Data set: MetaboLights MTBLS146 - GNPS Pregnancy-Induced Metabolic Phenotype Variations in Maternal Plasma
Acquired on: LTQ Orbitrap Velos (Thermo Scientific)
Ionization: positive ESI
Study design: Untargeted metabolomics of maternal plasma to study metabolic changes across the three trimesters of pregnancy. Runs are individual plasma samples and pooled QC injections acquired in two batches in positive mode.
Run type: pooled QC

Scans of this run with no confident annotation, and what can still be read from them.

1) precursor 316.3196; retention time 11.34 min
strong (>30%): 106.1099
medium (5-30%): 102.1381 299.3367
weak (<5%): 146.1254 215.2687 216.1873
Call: Tentative composition C19H42NO2+. This scan alone may not settle the call. Some main peaks are unassigned, so the spectrum may be mixed.

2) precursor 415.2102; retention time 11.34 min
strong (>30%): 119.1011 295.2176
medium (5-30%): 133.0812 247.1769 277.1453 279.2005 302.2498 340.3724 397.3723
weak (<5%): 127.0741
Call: Tentative composition C22H32NaO6+. This scan alone may not settle the call. Some main peaks are unassigned, so the spectrum may be mixed.

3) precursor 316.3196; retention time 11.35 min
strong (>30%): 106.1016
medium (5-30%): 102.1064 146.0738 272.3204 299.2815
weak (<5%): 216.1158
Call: Tentative composition C19H42NO2+. This scan alone may not settle the call. Some main peaks are unassigned, so the spectrum may be mixed.

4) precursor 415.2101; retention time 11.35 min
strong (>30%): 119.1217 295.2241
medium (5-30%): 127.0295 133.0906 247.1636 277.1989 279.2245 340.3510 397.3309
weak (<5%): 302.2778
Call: Tentative composition C22H32NaO6+. This scan alone may not settle the call. Some main peaks are unassigned, so the spectrum may be mixed.

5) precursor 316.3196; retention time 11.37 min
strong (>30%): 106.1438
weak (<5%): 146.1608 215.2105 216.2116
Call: Tentative composition C19H42NO2+. This scan alone may not settle the call. Some main peaks are unassigned, so the spectrum may be mixed.

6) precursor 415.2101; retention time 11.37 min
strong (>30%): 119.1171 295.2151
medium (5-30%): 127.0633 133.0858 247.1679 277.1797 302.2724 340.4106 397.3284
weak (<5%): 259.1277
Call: Tentative composition C22H32NaO6+. This scan alone may not settle the call. Some main peaks are unassigned, so the spectrum may be mixed.

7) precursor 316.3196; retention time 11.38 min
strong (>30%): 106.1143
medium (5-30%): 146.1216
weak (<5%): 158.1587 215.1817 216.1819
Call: Tentative composition C19H42NO2+. This scan alone may not settle the call. Some main peaks are unassigned, so the spectrum may be mixed.

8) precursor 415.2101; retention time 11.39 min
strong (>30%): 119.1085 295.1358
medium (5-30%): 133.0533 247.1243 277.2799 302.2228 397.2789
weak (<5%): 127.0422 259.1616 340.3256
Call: Tentative composition C22H32NaO6+. This scan alone may not settle the call. Some main peaks are unassigned, so the spectrum may be mixed.

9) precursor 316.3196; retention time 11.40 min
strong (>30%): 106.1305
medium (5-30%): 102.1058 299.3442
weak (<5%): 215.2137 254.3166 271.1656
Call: Tentative composition C19H42NO2+. This scan alone may not settle the call. Some main peaks are unassigned, so the spectrum may be mixed.

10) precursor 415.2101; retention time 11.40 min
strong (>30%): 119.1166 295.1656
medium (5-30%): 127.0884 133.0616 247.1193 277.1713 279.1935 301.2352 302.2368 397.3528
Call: Tentative composition C22H32NaO6+. This scan alone may not settle the call. Some main peaks are unassigned, so the spectrum may be mixed.

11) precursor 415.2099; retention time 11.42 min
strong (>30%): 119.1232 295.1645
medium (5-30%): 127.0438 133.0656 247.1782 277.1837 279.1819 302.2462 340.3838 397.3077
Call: Tentative composition C22H32NaO6+. This scan alone may not settle the call. Some main peaks are unassigned, so the spectrum may be mixed.

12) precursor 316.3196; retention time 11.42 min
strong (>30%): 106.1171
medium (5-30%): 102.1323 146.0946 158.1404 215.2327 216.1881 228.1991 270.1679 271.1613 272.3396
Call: Tentative composition C19H42NO2+. This scan alone may not settle the call. Some main peaks are unassigned, so the spectrum may be mixed.

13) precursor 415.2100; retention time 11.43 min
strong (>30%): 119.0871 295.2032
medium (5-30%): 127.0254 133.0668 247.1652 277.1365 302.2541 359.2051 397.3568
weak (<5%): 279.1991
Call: Tentative composition C22H32NaO6+. Some main peaks are unassigned, so the spectrum may be mixed.

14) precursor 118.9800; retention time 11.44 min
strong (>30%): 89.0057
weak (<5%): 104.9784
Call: Likely inorganic or metal-containing ion. This scan alone may not settle the call. Estimated probability 0.78.

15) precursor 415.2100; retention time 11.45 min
strong (>30%): 119.1082 [C6H15O2+] 295.1780
medium (5-30%): 127.0871 133.0492 [C5H9O4+] 247.1083 277.1267 302.2210 340.3418 359.1957 397.3696
Call: Tentative composition C22H32NaO6+. This scan alone may not settle the call. Estimated probability 0.80.

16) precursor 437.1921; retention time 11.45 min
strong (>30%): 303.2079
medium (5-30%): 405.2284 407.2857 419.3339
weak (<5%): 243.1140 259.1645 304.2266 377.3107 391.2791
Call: Tentative composition C24H30NaO6+. Another ion of the same compound would help confirm this. Estimated probability 0.76.

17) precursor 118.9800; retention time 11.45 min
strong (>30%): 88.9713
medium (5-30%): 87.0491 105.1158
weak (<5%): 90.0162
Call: Likely inorganic or metal-containing ion. This scan alone may not settle the call. Estimated probability 0.78.

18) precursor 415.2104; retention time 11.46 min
strong (>30%): 119.1062 [C6H15O2+] 295.1763
medium (5-30%): 127.0625 133.0722 247.1229 277.1557 [C18H22NaO+] 279.1806 [C13H27O6+] 302.2433 359.2143 397.3076
Call: Tentative composition C22H32NaO6+. This scan alone may not settle the call. Estimated probability 0.80.

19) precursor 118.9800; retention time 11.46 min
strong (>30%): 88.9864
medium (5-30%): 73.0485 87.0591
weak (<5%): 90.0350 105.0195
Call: Likely inorganic or metal-containing ion. This scan alone may not settle the call. Estimated probability 0.78.

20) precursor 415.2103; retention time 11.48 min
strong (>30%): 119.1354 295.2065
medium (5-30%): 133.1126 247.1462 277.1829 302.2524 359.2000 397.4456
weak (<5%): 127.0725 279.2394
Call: Tentative composition C24H31O6+. This scan alone may not settle the call. Some main peaks are unassigned, so the spectrum may be mixed.

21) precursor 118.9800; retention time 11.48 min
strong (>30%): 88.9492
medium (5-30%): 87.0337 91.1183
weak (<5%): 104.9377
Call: Likely inorganic or metal-containing ion. Estimated probability 0.80.

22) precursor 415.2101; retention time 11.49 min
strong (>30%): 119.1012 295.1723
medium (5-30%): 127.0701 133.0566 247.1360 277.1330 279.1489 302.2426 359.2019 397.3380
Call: Tentative composition C24H31O6+. This scan alone may not settle the call. Some main peaks are unassigned, so the spectrum may be mixed.

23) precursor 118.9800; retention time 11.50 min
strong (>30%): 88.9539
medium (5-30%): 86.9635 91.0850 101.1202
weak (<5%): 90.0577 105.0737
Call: Likely inorganic or metal-containing ion. Estimated probability 0.80.

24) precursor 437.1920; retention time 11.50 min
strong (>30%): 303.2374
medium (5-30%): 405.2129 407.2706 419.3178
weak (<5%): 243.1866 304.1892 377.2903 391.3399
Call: Tentative composition C24H30NaO6+. Another ion of the same compound would help confirm this. Some main peaks are unassigned, so the spectrum may be mixed.

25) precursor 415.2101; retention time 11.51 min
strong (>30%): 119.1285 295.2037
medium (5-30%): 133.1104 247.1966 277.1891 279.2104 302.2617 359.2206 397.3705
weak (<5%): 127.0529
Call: Tentative composition C24H31O6+. This scan alone may not settle the call. Some main peaks are unassigned, so the spectrum may be mixed.

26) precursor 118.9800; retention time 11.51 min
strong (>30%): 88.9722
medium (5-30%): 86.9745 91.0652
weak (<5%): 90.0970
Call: Likely inorganic or metal-containing ion. Estimated probability 0.80.

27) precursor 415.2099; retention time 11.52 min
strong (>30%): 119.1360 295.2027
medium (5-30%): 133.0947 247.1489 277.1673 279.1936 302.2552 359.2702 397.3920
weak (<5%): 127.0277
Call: Tentative composition C24H31O6+. This scan alone may not settle the call. Some main peaks are unassigned, so the spectrum may be mixed.

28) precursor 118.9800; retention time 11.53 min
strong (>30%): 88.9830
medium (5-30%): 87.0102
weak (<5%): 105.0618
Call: Likely inorganic or metal-containing ion. This scan alone may not settle the call. Estimated probability 0.78.

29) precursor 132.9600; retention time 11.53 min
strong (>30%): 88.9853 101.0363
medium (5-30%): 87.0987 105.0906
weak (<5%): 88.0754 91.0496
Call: Likely inorganic or metal-containing ion. This scan alone may not settle the call. Estimated probability 0.78.

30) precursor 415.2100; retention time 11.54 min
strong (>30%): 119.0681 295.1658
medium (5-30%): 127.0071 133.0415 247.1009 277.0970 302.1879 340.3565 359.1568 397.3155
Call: Tentative composition C24H31O6+. This scan alone may not settle the call. Some main peaks are unassigned, so the spectrum may be mixed.

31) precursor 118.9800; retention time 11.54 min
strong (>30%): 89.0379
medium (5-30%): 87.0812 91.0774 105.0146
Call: Likely inorganic or metal-containing ion. This scan alone may not settle the call. Estimated probability 0.78.

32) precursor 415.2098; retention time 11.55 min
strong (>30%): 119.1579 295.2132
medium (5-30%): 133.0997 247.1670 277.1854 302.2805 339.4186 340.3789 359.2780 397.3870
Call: Tentative composition C24H31O6+. This scan alone may not settle the call. Some main peaks are unassigned, so the spectrum may be mixed.

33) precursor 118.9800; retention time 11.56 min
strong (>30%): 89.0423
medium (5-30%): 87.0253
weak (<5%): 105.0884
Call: Likely inorganic or metal-containing ion. This scan alone may not settle the call. Estimated probability 0.78.

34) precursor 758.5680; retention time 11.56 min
strong (>30%): 478.3780 496.3850 502.3639 [C27H53NO5P+]
medium (5-30%): 479.3625 497.3779 [C29H54O4P+] 503.3669 520.3348 [C26H51NO7P+] 521.3195 [C26H50O8P+] 575.5718 576.5549 [C41H70N+]
Call: Tentative composition C42H81NO8P+. This scan alone may not settle the call. Estimated probability 0.75.
